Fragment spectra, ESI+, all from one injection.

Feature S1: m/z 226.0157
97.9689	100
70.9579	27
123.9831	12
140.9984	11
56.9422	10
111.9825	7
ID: Reads as inorganic or metal-containing ion. Estimated probability 0.80. RT = 425 s

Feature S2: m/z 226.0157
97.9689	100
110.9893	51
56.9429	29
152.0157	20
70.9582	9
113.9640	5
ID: Reads as inorganic or metal-containing ion. Estimated probability 0.80. RT = 469 s

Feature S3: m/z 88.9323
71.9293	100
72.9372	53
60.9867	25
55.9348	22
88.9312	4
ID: Reads as inorganic or metal-containing ion. Estimated probability 0.80. RT = 510 s

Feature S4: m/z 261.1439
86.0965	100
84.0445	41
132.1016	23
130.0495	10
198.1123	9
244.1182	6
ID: Mass differences fit C5H7NO3 to 132.1016. Tentatively 2-[[(4S)-4-amino-4-carboxybutanoyl]amino]hexanoic acid, CCCCC(NC(=O)CCC(N)C(=O)O)C(=O)O or a related isomer (C11H20N2O5, [M+H]+). Class: Carboxylic acids and derivatives. Estimated probability 0.51. RT = 506 s.
Chance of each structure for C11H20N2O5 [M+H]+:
gamma-Glutamylleucine, CC(C)CC(NC(=O)CCC(N)C(=O)O)C(=O)O 30%
gamma-Glu-Ile, CCC(C)C(NC(=O)CCC(N)C(=O)O)C(=O)O 15%
2-[[(4S)-4-amino-4-carboxybutanoyl]amino]hexanoic acid, CCCCC(NC(=O)CCC(N)C(=O)O)C(=O)O 8%
not listed 47%

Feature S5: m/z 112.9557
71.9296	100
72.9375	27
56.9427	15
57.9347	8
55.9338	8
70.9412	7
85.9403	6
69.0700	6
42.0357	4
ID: Reads as inorganic or metal-containing ion. Estimated probability 0.80. RT = 439 s

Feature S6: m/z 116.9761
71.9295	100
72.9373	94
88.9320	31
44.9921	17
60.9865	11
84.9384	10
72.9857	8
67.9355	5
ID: Reads as inorganic or metal-containing ion. Estimated probability 0.80. RT = 466 s

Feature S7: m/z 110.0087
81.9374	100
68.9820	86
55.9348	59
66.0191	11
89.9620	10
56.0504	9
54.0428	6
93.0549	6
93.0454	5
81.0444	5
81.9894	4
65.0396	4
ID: Reads as inorganic or metal-containing ion. Estimated probability 0.80. RT = 439 s

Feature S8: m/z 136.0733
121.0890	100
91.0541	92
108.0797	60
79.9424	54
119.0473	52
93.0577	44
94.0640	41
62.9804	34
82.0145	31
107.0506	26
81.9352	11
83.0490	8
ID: Mass differences fit NH3 to 119.0473. Tentative composition C6H11NNaO+. This ion alone may not settle the call. RT = 486 s

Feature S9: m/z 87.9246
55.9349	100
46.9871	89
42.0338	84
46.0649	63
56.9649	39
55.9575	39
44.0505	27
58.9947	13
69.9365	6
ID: Not annotated. RT = 440 s

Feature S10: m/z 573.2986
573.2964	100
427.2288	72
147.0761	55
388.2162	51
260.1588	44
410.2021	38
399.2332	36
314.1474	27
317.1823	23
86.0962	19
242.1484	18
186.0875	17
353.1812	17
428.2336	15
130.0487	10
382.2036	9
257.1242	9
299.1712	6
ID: Tentatively CCC(C)C(NC(=O)CNC(=O)C(N)CCC(N)=O)C(=O)NC(C)C(=O)NCC(=O)NC(CCC(N)=O)C(=O)O or a related isomer (C23H40N8O9, [M+H]+). Class: Polypeptides. Estimated probability 0.51. RT = 453 s

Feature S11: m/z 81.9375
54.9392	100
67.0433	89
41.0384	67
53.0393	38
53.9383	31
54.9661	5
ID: Not annotated. RT = 438 s

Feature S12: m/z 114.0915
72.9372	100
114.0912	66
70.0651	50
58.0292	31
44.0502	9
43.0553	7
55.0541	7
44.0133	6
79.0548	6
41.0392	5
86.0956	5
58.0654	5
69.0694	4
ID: Mass differences fit C4H8 to 58.0292. Ion C6H12NO+, likely [M+H]+ of C6H11NO; structure open. RT = 480 s

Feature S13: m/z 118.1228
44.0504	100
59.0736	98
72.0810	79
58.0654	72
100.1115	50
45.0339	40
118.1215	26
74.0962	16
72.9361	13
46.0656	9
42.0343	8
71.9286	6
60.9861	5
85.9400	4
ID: Mass differences fit H2O to 100.1115, C2H6O to 72.0810. [M+H]+ of C6H15NO, probably N,N-Diethylethanolamine, CCN(CC)CCO. Class: Organonitrogen compounds. Estimated probability 0.80. RT = 452 s.
Chance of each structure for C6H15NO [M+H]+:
N,N-Diethylethanolamine, CCN(CC)CCO 80%
not listed 20%

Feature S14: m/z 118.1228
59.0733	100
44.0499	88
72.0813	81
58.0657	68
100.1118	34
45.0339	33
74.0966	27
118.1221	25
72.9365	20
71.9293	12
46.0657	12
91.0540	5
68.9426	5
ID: Mass differences fit H2O to 100.1118, C2H6O to 72.0813. [M+H]+ of C6H15NO, probably N,N-Diethylethanolamine, CCN(CC)CCO. Class: Organonitrogen compounds. Estimated probability 0.79. RT = 484 s.
Chance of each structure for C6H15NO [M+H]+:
N,N-Diethylethanolamine, CCN(CC)CCO 79%
not listed 21%

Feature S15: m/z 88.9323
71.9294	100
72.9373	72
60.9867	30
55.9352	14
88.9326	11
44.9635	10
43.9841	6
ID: Reads as inorganic or metal-containing ion. Estimated probability 0.80. RT = 446 s

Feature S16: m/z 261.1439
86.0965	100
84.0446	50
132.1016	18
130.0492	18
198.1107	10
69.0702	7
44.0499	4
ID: Mass differences fit C5H7NO3 to 132.1016. Tentatively 2-[[(4S)-4-amino-4-carboxybutanoyl]amino]hexanoic acid, CCCCC(NC(=O)CCC(N)C(=O)O)C(=O)O or a related isomer (C11H20N2O5, [M+H]+). Class: Carboxylic acids and derivatives. Estimated probability 0.51. RT = 474 s.
Chance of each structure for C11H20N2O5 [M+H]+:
gamma-Glutamylleucine, CC(C)CC(NC(=O)CCC(N)C(=O)O)C(=O)O 30%
gamma-Glu-Ile, CCC(C)C(NC(=O)CCC(N)C(=O)O)C(=O)O 15%
2-[[(4S)-4-amino-4-carboxybutanoyl]amino]hexanoic acid, CCCCC(NC(=O)CCC(N)C(=O)O)C(=O)O 8%
not listed 47%

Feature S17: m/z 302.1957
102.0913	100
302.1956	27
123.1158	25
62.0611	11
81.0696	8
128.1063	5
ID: Tentatively CC1(C)CC(OC(=O)CCC(=O)O)CC(C)(C)N1CCO (C15H27NO5, [M+H]+). Estimated probability 0.69. RT = 447 s.
Chance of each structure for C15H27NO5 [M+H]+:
CC1(C)CC(OC(=O)CCC(=O)O)CC(C)(C)N1CCO 69%
not listed 31%

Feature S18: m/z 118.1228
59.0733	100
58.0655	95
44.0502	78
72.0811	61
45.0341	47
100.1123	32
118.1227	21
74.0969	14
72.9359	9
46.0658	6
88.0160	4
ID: Mass differences fit H2O to 100.1123, C2H6O to 72.0811. [M+H]+ of C6H15NO, probably N,N-Diethylethanolamine, CCN(CC)CCO. Estimated probability 0.80. RT = 520 s.
Chance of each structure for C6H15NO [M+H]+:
N,N-Diethylethanolamine, CCN(CC)CCO 80%
not listed 20%

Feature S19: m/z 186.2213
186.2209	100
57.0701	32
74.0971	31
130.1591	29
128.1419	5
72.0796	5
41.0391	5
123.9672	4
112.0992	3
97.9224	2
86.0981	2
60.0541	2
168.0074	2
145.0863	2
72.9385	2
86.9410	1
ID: Mass differences fit C4H8 to 130.1591. Tentative composition C12H28N+. This spectrum alone may not be enough to confirm it. Estimated probability 0.84. RT = 493 s

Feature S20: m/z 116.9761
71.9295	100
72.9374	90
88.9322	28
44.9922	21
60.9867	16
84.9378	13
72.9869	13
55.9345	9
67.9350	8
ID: Reads as inorganic or metal-containing ion. Estimated probability 0.80. RT = 511 s

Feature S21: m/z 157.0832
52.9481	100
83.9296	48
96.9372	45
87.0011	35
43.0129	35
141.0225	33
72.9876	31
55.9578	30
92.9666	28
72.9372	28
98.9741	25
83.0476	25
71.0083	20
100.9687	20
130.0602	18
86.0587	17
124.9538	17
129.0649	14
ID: Fragments with one fitting formula: 129.0649 C5H9N2O2+. RT = 436 s

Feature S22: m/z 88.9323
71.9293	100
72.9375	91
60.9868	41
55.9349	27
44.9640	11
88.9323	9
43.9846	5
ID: Reads as inorganic or metal-containing ion. Estimated probability 0.80. RT = 477 s

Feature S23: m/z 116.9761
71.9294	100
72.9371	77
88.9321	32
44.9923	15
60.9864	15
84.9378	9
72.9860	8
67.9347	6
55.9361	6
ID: Reads as inorganic or metal-containing ion. Estimated probability 0.80. RT = 424 s

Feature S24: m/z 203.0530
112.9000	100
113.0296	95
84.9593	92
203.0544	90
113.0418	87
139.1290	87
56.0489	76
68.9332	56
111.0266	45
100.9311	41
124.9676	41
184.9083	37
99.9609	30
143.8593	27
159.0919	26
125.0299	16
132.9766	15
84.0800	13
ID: Fragments with one fitting formula: 56.0489 C3H6N+. RT = 522 s

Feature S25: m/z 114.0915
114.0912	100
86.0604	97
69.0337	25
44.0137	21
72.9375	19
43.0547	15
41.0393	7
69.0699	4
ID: Mass differences fit C2H4 to 86.0604, C2H7N to 69.0337. [M+H]+ of C6H11NO, probably Caprolactam, OC1=NCCCCC1. Estimated probability 0.78. RT = 512 s.
Chance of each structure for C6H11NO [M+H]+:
Caprolactam, OC1=NCCCCC1 78%
not listed 22%

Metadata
Source: Homo sapiens
MS platform: 6545 Q-TOF LC/MS
Data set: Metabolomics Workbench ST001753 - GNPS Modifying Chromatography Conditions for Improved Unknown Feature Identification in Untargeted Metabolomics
